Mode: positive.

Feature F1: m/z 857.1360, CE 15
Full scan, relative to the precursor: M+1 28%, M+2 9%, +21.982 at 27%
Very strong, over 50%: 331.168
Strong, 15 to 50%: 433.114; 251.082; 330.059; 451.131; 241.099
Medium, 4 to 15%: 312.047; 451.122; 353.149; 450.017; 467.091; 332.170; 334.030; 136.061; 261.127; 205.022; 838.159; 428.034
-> Reads as multiply charged ion. Another ion of the same compound would help confirm this. (p = 0.90). Retention time: 5.7 min.

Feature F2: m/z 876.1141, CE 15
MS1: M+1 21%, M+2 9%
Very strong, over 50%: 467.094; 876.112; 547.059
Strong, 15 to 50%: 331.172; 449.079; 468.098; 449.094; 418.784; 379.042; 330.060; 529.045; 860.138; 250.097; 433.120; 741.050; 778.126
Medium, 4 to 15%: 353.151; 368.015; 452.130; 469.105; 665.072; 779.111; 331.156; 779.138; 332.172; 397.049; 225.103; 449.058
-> C25H42KN7O17P3S+; most likely C25H42N7O17P3S as [M+K]+. No structure assigned. Likely class: Fatty Acyls. Another ion of the same compound would help confirm this. (p = 0.87). Retention time: 5.7 min.

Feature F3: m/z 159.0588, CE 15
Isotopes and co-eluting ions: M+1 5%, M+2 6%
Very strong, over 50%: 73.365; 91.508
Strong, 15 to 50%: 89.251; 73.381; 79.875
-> Best ion formula, uncertain: C6H11N2OS+. May be an in-source fragment. Much of the strong signal is not assigned to this ion. Retention time: 5.7 min.

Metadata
Mass spectrometer: Waters SYNAPT G2-S
